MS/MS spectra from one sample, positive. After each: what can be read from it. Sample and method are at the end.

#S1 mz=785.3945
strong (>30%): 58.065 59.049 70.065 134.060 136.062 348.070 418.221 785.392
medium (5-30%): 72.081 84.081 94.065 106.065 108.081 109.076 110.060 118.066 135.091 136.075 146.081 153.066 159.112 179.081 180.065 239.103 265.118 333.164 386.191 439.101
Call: Fragments with one fitting formula: 153.066 C7H9N2O2+, 146.081 C6H12NO3+, 136.075 C8H10NO+, 136.062 C5H6N5+, 135.091 C8H11N2+, 110.060 C6H8NO+, 109.076 C6H9N2+, 108.081 C7H10N+, 106.065 C7H8N+, 94.065 C6H8N+, 84.081 C5H10N+, 72.081 C4H10N+, 70.065 C4H8N+, 59.049 C3H7O+, 58.065 C3H8N+. Often a marker: 136.075 (tyrosine immonium), 136.062 (protonated adenine), 70.065 (proline immonium); isomers are possible. Retention 208 s.

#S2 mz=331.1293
strong (>30%): 72.081 [C4H10N+] 84.081 [C5H10N+] 86.096 [C5H12N+] 185.165 268.097 [C16H14NO3+ loss of CH5NO2] 331.129 [precursor]
medium (5-30%): 55.054 [C4H7+] 69.070 [C5H9+] 70.065 [C4H8N+] 73.084 87.100 128.070 [C6H10NO2+] 130.086 [C6H12NO2+] 174.055 [C10H8NO2+] 186.168 190.050 [C10H8NO3+] 202.050 [C11H8NO3+] 213.160 214.163 240.102 [C15H14NO2+ loss of C2H5NO3] 286.107 [C16H16NO4+ loss of CH3NO] 313.118 [C17H17N2O4+ loss of H2O]
weak (<5%): 82.065 [C5H8N+] 93.070 [C7H9+] 132.044 [C8H6NO+] 187.039 [C11H7O3+] 204.065 212.071
Call: Ion formula probably C17H19N2O5+. Another ion of the same compound would help confirm this. Retention 230 s.

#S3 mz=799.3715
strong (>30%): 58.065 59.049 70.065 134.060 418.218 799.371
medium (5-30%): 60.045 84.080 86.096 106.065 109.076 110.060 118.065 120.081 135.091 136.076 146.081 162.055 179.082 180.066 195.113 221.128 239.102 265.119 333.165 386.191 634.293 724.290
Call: Fragments with one fitting formula: 146.081 C6H12NO3+, 136.076 C8H10NO+, 135.091 C8H11N2+, 120.081 C8H10N+, 118.065 C8H8N+, 110.060 C6H8NO+, 109.076 C6H9N2+, 106.065 C7H8N+, 86.096 C5H12N+, 84.080 C5H10N+, 70.065 C4H8N+, 60.045 C2H6NO+, 59.049 C3H7O+, 58.065 C3H8N+. Often a marker: 136.076 (tyrosine immonium), 84.080 (lysine or pipecolate immonium), 70.065 (proline immonium); isomers are possible. Retention 219 s.

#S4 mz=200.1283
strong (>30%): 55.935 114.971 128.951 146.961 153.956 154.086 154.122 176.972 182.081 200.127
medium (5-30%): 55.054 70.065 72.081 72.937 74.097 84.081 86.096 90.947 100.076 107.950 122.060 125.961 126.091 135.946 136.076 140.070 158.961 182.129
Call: Ion formula probably C10H18NO3+. Another ion of the same compound would help confirm this. Some main peaks are unassigned, so the spectrum may be mixed. Retention 115 s.

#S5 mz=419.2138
strong (>30%): 57.070 [C4H9+] 58.065 [C3H8N+] 71.086 [C5H11+] 72.081 [C4H10N+] 85.101 [C6H13+] 149.023 [C8H5O3+]
medium (5-30%): 55.054 [C4H7+] 59.049 [C3H7O+] 60.045 [C2H6NO+] 70.065 [C4H8N+] 84.044 [C4H6NO+] 84.081 [C5H10N+] 86.096 [C5H12N+] 106.050 [C3H8NO3+] 127.148 [C9H19+] 134.060 [C8H8NO+] 173.128 [C8H17N2O2+] 201.123 [C9H17N2O3+] 219.133 [C9H19N2O4+] 333.166 [C14H25N2O7+ loss of C3H6N2O]
weak (<5%): 86.060 109.076 121.028 167.034 205.118 216.099 334.169 387.197
Call: Likely formula C17H30N4O8 ([M+H]+, ion C17H31N4O8+). A better scan would help confirm this. Retention 176 s.

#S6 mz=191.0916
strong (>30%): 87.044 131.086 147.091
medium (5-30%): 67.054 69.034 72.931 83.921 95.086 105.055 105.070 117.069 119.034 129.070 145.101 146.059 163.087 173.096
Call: Composition C8H15O5+; not identified further. A better scan would help confirm this. Retention 217 s.

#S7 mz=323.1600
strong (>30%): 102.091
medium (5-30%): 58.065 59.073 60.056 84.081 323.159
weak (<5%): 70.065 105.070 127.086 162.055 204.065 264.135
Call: Tentative formulas, best first: C16H23N2O5+ (89% of fragment height). If right, neutral C16H22N2O5, [M+H]+. Under C16H23N2O5+: fragment formulas: 204.065 C11H10NO3+, 102.091 C5H12NO+, 84.081 C5H10N+, 58.065 C3H8N+. Retention 166 s.

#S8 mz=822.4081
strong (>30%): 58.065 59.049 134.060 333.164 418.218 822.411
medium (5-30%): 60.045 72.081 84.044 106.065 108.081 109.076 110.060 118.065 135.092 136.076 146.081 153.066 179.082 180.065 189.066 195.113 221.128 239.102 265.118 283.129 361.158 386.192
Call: Fragments with one fitting formula: 153.066 C7H9N2O2+, 146.081 C6H12NO3+, 136.076 C8H10NO+, 135.092 C8H11N2+, 118.065 C8H8N+, 110.060 C6H8NO+, 109.076 C6H9N2+, 108.081 C7H10N+, 106.065 C7H8N+, 84.044 C4H6NO+, 72.081 C4H10N+, 60.045 C2H6NO+, 59.049 C3H7O+, 58.065 C3H8N+. Often a marker: 136.076 (tyrosine immonium); isomers are possible. Retention 183 s.

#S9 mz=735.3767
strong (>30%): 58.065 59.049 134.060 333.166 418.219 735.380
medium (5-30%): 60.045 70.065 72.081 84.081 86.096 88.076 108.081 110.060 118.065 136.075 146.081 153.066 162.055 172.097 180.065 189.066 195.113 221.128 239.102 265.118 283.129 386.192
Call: Tentative formulas, best first: C31H55N6O14+ (100% of fragment height). Fragments with one fitting formula: 172.097 C8H14NO3+, 153.066 C7H9N2O2+, 146.081 C6H12NO3+, 136.075 C8H10NO+, 118.065 C8H8N+, 110.060 C6H8NO+, 108.081 C7H10N+, 88.076 C4H10NO+, 86.096 C5H12N+, 84.081 C5H10N+, 72.081 C4H10N+, 70.065 C4H8N+, 60.045 C2H6NO+, 59.049 C3H7O+, 58.065 C3H8N+. Often a marker: 136.075 (tyrosine immonium), 86.096 (leucine or isoleucine immonium), 70.065 (proline immonium); isomers are possible. Retention 217 s.

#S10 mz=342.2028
strong (>30%): 70.065 [C4H8N+] 86.096 [C5H12N+] 116.071 [C5H10NO2+] 342.202 [precursor]
medium (5-30%): 84.081 [C5H10N+] 90.055 [C3H8NO2+] 114.066 [C4H8N3O+] 132.077 [C4H10N3O2+] 199.180 [C11H23N2O+] 227.176 [C12H23N2O2+]
weak (<5%): 55.054 67.054 69.070 72.081 79.054 80.049 81.033 [C5H5O+] 81.070 95.049 96.081 114.091 119.086 138.055 193.124 210.149 278.187 323.254 324.191
Call: Ion formula probably C16H28N3O5+. Retention 235 s.

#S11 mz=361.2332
strong (>30%): 84.081 [C5H10N+] 361.233 [precursor]
medium (5-30%): 70.065 [C4H8N+] 86.096 [C5H12N+] 87.100 130.086 [C6H12NO2+] 301.212 [C15H29N2O4+ loss of C2H4O2]
weak (<5%): 56.050 [C3H6N+] 67.054 72.081 [C4H10N+] 85.065 85.084 109.101 110.071 120.081 128.071 129.102 [C6H13N2O+] 133.101 136.076 154.122 172.133 [C9H18NO2+] 199.181 200.184 227.175 232.154 238.180 256.189 284.184
Call: Likely formula C17H32N2O6 ([M+H]+, ion C17H33N2O6+). Likely class: Carboxylic acids and derivatives. Retention 199 s.

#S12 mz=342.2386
strong (>30%): 70.065 [C4H8N+] 86.096 [C5H12N+] 116.071 [C5H10NO2+]
medium (5-30%): 69.070 [C5H9+] 114.066 [C4H8N3O+] 199.180 [C11H23N2O+] 227.176 [C12H23N2O2+] 229.154 [C11H21N2O3+] 342.238 [precursor]
weak (<5%): 55.054 72.081 81.070 84.081 [C5H10N+] 105.070 110.071 114.091 126.056 126.091 168.077 278.186 306.179 324.190
Call: [M+H]+ of C17H31N3O4; a weak lead is Ile-Ile-Pro, CCC(C)C(N)C(=O)NC(C(=O)N1CCCC1C(=O)O)C(C)CC or something close to it. Likely class: Carboxylic acids and derivatives. Retention 225 s.
Chance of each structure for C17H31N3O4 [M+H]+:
Ile-Ile-Pro, CCC(C)C(N)C(=O)NC(C(=O)N1CCCC1C(=O)O)C(C)CC: 25%
Ile-Leu-Pro, CCC(C)C(N)C(=O)NC(CC(C)C)C(=O)N1CCCC1C(=O)O: 8%
Leu-Ile-Pro, CCC(C)C(NC(=O)C(N)CC(C)C)C(=O)N1CCCC1C(=O)O: 5%
Leu-Leu-Pro, CC(C)CC(N)C(=O)NC(CC(C)C)C(=O)N1CCCC1C(=O)O: 5%
not listed: 57%

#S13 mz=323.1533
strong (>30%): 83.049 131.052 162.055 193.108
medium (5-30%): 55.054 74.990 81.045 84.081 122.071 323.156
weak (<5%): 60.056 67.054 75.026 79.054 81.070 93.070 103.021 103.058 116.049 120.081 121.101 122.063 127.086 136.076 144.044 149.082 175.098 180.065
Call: Tentative formulas, best first: C15H23N4O2S+ (97% of fragment height). If right, neutral C15H22N4O2S, [M+H]+. Under C15H23N4O2S+: assigned ions: 193.108 C9H13N4O+, 162.055 C9H8NO2+, 131.052 C6H11OS+, 122.071 C6H8N3+, 103.021 C4H7OS+, 84.081 C5H10N+, 83.049 C5H7O+, 81.045 C4H5N2+, 74.990 C2H3OS+, 55.054 C4H7+. Retention 225 s.

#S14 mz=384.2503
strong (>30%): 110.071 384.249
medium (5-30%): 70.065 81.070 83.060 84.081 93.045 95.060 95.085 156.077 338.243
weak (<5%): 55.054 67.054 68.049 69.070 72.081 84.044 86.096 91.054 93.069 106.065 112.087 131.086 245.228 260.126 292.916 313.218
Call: Tentative formulas, best first: C19H34N3O5+ (91% of fragment height). Fragments with one fitting formula: 156.077 C6H10N3O2+, 110.071 C5H8N3+, 95.085 C7H11+, 95.060 C5H7N2+, 93.045 C5H5N2+, 84.081 C5H10N+, 83.060 C4H7N2+, 81.070 C6H9+, 70.065 C4H8N+. Often a marker: 110.071 (histidine immonium); isomers are possible. Retention 255 s.

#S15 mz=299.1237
strong (>30%): 71.049 [C4H7O+] 87.044 [C4H7O2+] 98.984 145.086 [C7H13O3+] 155.010 194.081 [C10H12NO3+] 222.076 [C11H12NO4+ loss of C2H7NO2] 239.102 [C11H15N2O4+ loss of C2H4O2] 264.086 [C13H14NO5+ loss of H2O + NH3]
medium (5-30%): 57.034 [C3H5O+] 57.070 [C4H9+] 69.070 [C5H9+] 71.085 [C5H11+] 81.070 [C6H9+] 84.081 [C5H10N+] 108.045 [C6H6NO+] 136.038 [C7H6NO2+] 148.076 [C9H10NO+] 150.091 [C9H12NO+] 160.039 [C9H6NO2+] 160.076 [C10H10NO+] 176.071 [C10H10NO2+] 178.086 [C10H12NO2+] 221.092 [C11H13N2O3+ loss of C2H6O3] 225.052 236.091 [C12H14NO4+ loss of CH5NO2] 246.075 [C13H12NO4+ loss of 2 H2O + NH3] 299.128
Call: Ion formula probably C13H19N2O6+. A better scan would help confirm this. Retention 135 s.

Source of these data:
Organism: Mus musculus
Mass spectrometer: Q Exactive
Study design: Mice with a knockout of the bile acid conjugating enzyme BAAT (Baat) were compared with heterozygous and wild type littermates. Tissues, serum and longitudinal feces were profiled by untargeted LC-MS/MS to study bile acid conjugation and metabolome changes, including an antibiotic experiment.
Material: feces
Extract: 70% methanol
Genotype: Baat knockout
Dataset: BAAT knockout mouse metabolome
